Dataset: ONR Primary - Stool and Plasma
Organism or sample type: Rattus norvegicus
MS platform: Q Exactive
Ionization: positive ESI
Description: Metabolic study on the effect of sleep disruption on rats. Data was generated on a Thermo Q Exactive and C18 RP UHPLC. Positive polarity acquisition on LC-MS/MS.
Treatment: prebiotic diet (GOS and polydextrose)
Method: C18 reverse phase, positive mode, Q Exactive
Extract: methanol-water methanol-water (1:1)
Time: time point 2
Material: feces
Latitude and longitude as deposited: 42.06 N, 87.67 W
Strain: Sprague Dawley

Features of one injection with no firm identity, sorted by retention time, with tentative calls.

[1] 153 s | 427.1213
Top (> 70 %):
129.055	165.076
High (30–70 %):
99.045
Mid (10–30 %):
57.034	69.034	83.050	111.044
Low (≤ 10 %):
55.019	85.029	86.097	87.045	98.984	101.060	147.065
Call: Small ions: 165.076 C6H13O5+, 129.055 C6H9O3+, 111.044 C6H7O2+, 99.045 C5H7O2+, 86.097 C5H12N+, 85.029 C4H5O2+, 83.050 C5H7O+. Tentative formulas, best first: C12H28O14P+, score 0.47; C17H24NaO11+, score 0.33; C23H23O6S+, score 0.10. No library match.

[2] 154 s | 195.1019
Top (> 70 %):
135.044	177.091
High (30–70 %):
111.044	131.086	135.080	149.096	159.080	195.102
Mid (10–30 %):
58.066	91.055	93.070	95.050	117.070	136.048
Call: C11H15O3+; most likely C11H14O3 as [M+H]+. No structure assigned. (p = 0.73).
Fragment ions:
91.055 C7H7+ loss of C4H8O3
93.070 C7H9+ loss of C4H6O3
95.050 C6H7O+ loss of C5H8O2
111.044 C6H7O2+ loss of C5H8O
117.070 C9H9+ loss of C2H6O3
131.086 C10H11+ loss of CH2O2 + H2O
135.044 C8H7O2+ loss of C3H8O
135.080 C9H11O+ loss of C2H4O2
149.096 C10H13O+ loss of CH2O2
159.080 C11H11O+ loss of 2 H2O
177.091 C11H13O2+ loss of H2O
195.102 C11H15O3+ (precursor)

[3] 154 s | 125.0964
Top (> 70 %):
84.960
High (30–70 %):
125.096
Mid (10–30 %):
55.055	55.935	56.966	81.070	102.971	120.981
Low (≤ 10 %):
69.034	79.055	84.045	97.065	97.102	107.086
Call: C8H13O+; most likely C8H12O as [M+H]+. No structure assigned. Some main peaks are unassigned, so the spectrum may be mixed.

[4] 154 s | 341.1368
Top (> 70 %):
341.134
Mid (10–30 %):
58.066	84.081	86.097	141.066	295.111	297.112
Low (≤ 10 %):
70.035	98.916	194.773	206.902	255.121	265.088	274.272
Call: Small ions: 141.066 C6H9N2O2+, 86.097 C5H12N+, 84.081 C5H10N+. Often a marker: 86.097 (leucine or isoleucine immonium), 84.081 (lysine or pipecolate immonium); isomers are possible. No confident formula. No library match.

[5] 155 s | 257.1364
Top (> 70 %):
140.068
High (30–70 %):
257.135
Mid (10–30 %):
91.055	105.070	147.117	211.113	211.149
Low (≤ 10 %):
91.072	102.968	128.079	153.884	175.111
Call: Tentative composition C16H18NO2+. What was isolated is the M+1 isotope of that ion.

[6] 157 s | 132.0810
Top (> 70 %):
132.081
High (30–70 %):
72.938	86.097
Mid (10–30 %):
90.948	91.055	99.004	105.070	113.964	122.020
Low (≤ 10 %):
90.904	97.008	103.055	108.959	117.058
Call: Tentative composition C9H10N+. Some main peaks are unassigned, so the spectrum may be mixed.

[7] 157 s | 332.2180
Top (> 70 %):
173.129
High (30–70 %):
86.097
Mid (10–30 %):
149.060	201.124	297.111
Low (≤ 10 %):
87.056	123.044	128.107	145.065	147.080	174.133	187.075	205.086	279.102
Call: [M+H]+ of C15H29N3O5; a weak lead is Ser-Ile-Ile, CCC(C)C(NC(=O)C(NC(=O)C(N)CO)C(C)CC)C(=O)O or something close to it. Likely class: Carboxylic acids and derivatives. (p = 0.51).
Chance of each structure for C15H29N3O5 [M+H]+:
Ser-Ile-Ile, CCC(C)C(NC(=O)C(NC(=O)C(N)CO)C(C)CC)C(=O)O (9%)
Ser-Leu-Leu, CC(C)CC(NC(=O)C(CC(C)C)NC(=O)C(N)CO)C(=O)O (4%)
Ser-Ile-Leu, CCC(C)C(NC(=O)C(N)CO)C(=O)NC(CC(C)C)C(=O)O (3%)
not listed (84%)
Fragment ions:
86.097 C5H12N+
87.056 C3H7N2O+
123.044 C7H7O2+
128.107 C7H14NO+
145.065 C10H9O+ loss of C5H21N3O4
147.080 C10H11O+ loss of C5H19N3O4
149.060 C9H9O2+ loss of C6H21N3O3
173.129 C8H17N2O2+ loss of C7H13NO3
201.124 C9H17N2O3+ loss of C6H13NO2

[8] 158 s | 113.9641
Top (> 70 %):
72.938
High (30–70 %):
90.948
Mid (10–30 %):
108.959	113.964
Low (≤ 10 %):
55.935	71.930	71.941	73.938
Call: Probably not a sample metabolite as such: iron adduct ion, FeC2H4NO+. (p = 0.97)

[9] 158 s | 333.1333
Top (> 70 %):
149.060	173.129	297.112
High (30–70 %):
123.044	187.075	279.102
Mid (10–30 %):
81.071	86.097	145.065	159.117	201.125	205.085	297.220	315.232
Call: Mass differences fit 2 H2O to 297.112, 3 H2O to 279.102, C6H10O4 to 187.075. Small ions: 173.129 C8H17N2O2+, 159.117 C12H15+, 123.044 C7H7O2+, 86.097 C5H12N+. Often a marker: 86.097 (leucine or isoleucine immonium); isomers are possible. No confident formula. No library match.

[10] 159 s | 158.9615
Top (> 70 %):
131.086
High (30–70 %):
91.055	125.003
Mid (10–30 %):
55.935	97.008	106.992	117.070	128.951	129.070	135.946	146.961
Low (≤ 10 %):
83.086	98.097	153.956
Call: Probably not a sample metabolite as such: iron adduct ion, FeC3H5NO3+. (p = 0.97)

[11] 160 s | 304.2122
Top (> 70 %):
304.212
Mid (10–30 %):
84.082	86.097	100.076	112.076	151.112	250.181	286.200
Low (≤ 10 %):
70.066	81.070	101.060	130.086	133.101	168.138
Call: C15H30NO5+; most likely C15H29NO5 as [M+H]+. No structure assigned. (p = 0.95).
Fragment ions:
70.066 C4H8N+
81.070 C6H9+
84.082 C5H10N+
86.097 C5H12N+
100.076 C5H10NO+
101.060 C5H9O2+
112.076 C6H10NO+ loss of C9H20O4
130.086 C6H12NO2+ loss of C9H18O3
133.101 C10H13+ loss of C5H17NO5
151.112 C10H15O+ loss of C5H15NO4
168.138 C10H18NO+ loss of C5H12O4
250.181 C15H24NO2+ loss of 3 H2O
304.212 C15H30NO5+ (precursor)

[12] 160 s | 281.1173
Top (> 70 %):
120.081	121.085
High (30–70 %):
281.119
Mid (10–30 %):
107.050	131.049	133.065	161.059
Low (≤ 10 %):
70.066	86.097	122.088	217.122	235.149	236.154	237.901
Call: Small ions: 120.081 C8H10N+, 107.050 C7H7O+, 86.097 C5H12N+. Often a marker: 120.081 (phenylalanine immonium); isomers are possible. No confident formula. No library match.

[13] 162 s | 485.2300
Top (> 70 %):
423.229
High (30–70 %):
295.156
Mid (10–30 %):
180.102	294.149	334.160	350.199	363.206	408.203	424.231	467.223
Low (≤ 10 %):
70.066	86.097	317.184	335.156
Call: Small ions: 86.097 C5H12N+. No confident formula. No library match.

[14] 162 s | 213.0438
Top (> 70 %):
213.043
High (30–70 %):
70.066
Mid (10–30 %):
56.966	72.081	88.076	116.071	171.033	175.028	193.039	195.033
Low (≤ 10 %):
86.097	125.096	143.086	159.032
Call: Mass differences fit H2O to 195.033, HF to 193.039, C2H2O to 171.033. No confident formula. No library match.

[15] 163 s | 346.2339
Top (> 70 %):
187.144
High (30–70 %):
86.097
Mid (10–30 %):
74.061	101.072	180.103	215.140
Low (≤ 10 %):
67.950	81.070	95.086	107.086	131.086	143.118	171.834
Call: [M+H]+ of C16H31N3O5; a weak lead is Thr-Ile-Leu, CCC(C)C(NC(=O)C(N)C(C)O)C(=O)NC(CC(C)C)C(=O)O or something close to it. Likely class: Polypeptides. (p = 0.51).
Chance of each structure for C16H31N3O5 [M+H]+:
Thr-Ile-Leu, CCC(C)C(NC(=O)C(N)C(C)O)C(=O)NC(CC(C)C)C(=O)O (8%)
Thr-Ile-Ile, CCC(C)C(NC(=O)C(NC(=O)C(N)C(C)O)C(C)CC)C(=O)O (5%)
Thr-Leu-Leu, CC(C)CC(NC(=O)C(CC(C)C)NC(=O)C(N)C(C)O)C(=O)O (5%)
Thr-Leu-Ile, CCC(C)C(NC(=O)C(CC(C)C)NC(=O)C(N)C(C)O)C(=O)O (4%)
not listed (78%)
Fragment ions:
74.061 C3H8NO+
81.070 C6H9+
86.097 C5H12N+
95.086 C7H11+
101.072 C4H9N2O+
107.086 C8H11+
131.086 C10H11+
143.118 C7H15N2O+
180.103 C10H14NO2+ loss of C6H18N2O3
187.144 C9H19N2O2+ loss of C7H13NO3
215.140 C10H19N2O3+ loss of C6H13NO2

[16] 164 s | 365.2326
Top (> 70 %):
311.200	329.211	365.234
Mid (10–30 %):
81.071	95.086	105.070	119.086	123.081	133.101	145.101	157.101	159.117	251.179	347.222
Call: C21H33O5+; most likely C21H32O5 as [M+H]+. No structure assigned. (p = 0.84).
Chance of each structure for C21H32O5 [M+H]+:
18-Hydroxy-11-dehydrotetrahydrocorticosterone, CC12CCC(O)CC1CCC1C2C(=O)CC2(CO)C(C(=O)CO)CCC12 (14%)
Tetrahydrocortisone, CC12CCC(O)CC1CCC1C2C(=O)CC2(C)C1CCC2(O)C(=O)CO (8%)
Tetrahydroaldosterone, CC12CCC(O)CC1CCC1C2C2CC3(C(O)O2)C(C(=O)CO)CCC13 (4%)
not listed (74%)
Fragment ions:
81.071 C6H9+
95.086 C7H11+
105.070 C8H9+
119.086 C9H11+
123.081 C8H11O+
133.101 C10H13+
145.101 C11H13+
157.101 C12H13+
159.117 C12H15+
251.179 C19H23+ loss of C2H10O5
311.200 C21H27O2+ loss of 3 H2O
329.211 C21H29O3+ loss of 2 H2O
347.222 C21H31O4+ loss of H2O
365.234 C21H33O5+ (precursor)

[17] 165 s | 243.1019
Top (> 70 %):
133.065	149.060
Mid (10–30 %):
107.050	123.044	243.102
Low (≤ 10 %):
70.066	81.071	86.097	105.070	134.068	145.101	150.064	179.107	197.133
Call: [M+H]+ of C15H14O3, probably Equol, Oc1ccc(C2COc3cc(O)ccc3C2)cc1. Likely class: Isoflavonoids. (p = 0.80).
Chance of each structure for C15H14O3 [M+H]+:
Equol, Oc1ccc(C2COc3cc(O)ccc3C2)cc1 (80%)
7,4'-Dihydroxyflavan, Oc1ccc(C2CCc3ccc(O)cc3O2)cc1 (4%)
not listed (16%)
Fragment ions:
105.070 C8H9+ loss of C7H6O3
107.050 C7H7O+ hydroxybenzyl
123.044 C7H7O2+ loss of C8H8O
133.065 C9H9O+ loss of C6H6O2
149.060 C9H9O2+ loss of C6H6O
243.102 C15H15O3+ (precursor)

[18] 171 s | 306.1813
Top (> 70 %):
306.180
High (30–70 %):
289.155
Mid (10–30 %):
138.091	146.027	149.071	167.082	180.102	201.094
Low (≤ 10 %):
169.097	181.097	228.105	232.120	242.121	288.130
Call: Tentative composition C16H24N3O3+. This scan alone may not settle the call. (p = 0.80).
Fragment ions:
138.091 C8H12NO+ loss of C8H12N2O2
149.071 C8H9N2O+ loss of C8H15NO2
167.082 C8H11N2O2+ loss of C8H13NO
169.097 C8H13N2O2+ loss of C8H11NO
180.102 C10H14NO2+ loss of C6H10N2O
181.097 C9H13N2O2+ loss of C7H11NO
232.120 C13H16N2O2+•
289.155 C16H21N2O3+ loss of NH3
306.180 C16H24N3O3+ (precursor)

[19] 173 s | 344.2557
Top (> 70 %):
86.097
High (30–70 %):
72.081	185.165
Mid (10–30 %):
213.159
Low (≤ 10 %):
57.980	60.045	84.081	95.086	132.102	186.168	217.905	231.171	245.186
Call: [M+H]+ of C17H33N3O4; a weak lead is Val-Leu-Ile, CCC(C)C(NC(=O)C(CC(C)C)NC(=O)C(N)C(C)C)C(=O)O or something close to it. Likely class: Polypeptides. (p = 0.52).
Chance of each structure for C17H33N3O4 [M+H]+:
Val-Ile-Ile, CCC(C)C(NC(=O)C(NC(=O)C(N)C(C)C)C(C)CC)C(=O)O (6%)
Val-Ile-Leu, CCC(C)C(NC(=O)C(N)C(C)C)C(=O)NC(CC(C)C)C(=O)O (4%)
Val-Leu-Ile, CCC(C)C(NC(=O)C(CC(C)C)NC(=O)C(N)C(C)C)C(=O)O (3%)
not listed (87%)
Fragment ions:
60.045 C2H6NO+
72.081 C4H10N+
84.081 C5H10N+
86.097 C5H12N+
132.102 C6H14NO2+
185.165 C10H21N2O+ loss of C7H13NO3
245.186 C12H25N2O3+ loss of C5H9NO

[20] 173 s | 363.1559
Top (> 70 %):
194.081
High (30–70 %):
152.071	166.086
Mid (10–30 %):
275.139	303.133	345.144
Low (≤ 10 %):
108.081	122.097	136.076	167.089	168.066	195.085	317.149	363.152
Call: Tentative composition C21H24NaO4+. This ion alone may not settle the call. Some main peaks are unassigned, so the spectrum may be mixed.

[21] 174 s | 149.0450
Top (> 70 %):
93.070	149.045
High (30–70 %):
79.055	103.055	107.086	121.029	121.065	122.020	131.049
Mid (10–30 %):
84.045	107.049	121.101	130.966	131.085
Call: No confident formula. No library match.

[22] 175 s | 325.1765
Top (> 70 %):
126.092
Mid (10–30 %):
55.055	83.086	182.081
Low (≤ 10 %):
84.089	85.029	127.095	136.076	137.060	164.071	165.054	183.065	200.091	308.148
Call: Tentative composition C16H25N2O5+. (p = 0.58).
Fragment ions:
55.055 C4H7+
83.086 C6H11+
126.092 C7H12NO+ loss of C9H13NO4
136.076 C8H10NO+ loss of C8H15NO4
137.060 C8H9O2+ loss of C8H16N2O3
165.054 C9H9O3+ loss of C7H16N2O2
182.081 C9H12NO3+ loss of C7H13NO2
183.065 C9H11O4+ loss of C7H14N2O
200.091 C9H14NO4+ loss of C7H11NO

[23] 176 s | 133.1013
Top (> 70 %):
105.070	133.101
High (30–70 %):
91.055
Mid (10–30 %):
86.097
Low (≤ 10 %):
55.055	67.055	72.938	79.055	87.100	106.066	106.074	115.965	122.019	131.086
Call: Mass differences fit C2H4 to 105.070, C3H6 to 91.055. Small ions: 105.070 C8H9+, 91.055 C7H7+. Often a marker: 91.055 (benzyl or tropylium); isomers are possible. No confident formula. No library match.

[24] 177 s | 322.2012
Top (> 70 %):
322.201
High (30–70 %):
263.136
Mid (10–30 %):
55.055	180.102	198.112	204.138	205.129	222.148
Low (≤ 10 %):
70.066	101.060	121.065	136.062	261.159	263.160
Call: Composition C18H28NO4+; not identified further. This scan alone may not settle the call. (p = 0.91).
Fragment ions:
55.055 C4H7+
70.066 C4H8N+
101.060 C5H9O2+
121.065 C8H9O+
180.102 C10H14NO2+ loss of C8H14O2
198.112 C10H16NO3+ loss of C8H12O
204.138 C13H18NO+ loss of C5H10O3
322.201 C18H28NO4+ (precursor)

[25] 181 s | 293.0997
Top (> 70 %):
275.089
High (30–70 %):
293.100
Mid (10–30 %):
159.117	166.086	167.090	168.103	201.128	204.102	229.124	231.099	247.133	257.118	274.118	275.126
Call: C13H18NaO6+; most likely C13H18O6 as [M+Na]+. No structure assigned.

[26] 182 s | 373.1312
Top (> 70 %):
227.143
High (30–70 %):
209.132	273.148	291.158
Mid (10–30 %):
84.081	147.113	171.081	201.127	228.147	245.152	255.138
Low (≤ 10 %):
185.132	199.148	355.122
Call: Small ions: 147.113 C6H15N2O2+, 84.081 C5H10N+. No confident formula. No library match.

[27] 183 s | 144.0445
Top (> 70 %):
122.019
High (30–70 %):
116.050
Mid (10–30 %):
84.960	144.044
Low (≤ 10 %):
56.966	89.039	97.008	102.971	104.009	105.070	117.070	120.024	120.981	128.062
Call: Composition C9H6NO+; not identified further. Some main peaks are unassigned, so the spectrum may be mixed.

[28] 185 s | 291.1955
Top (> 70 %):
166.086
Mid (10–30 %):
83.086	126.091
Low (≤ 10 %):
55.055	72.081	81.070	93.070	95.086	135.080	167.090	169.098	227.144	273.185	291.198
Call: Composition C18H27O3+; not identified further. This scan alone may not settle the call. Some main peaks are unassigned, so the spectrum may be mixed.

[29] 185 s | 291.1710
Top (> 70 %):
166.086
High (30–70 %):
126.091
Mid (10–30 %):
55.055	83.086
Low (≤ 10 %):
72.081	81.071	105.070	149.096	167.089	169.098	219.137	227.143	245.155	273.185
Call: Small ions: 126.091 C7H12NO+, 83.086 C6H11+. Tentative formulas, best first: C16H23N2O3+, score 0.17. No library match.
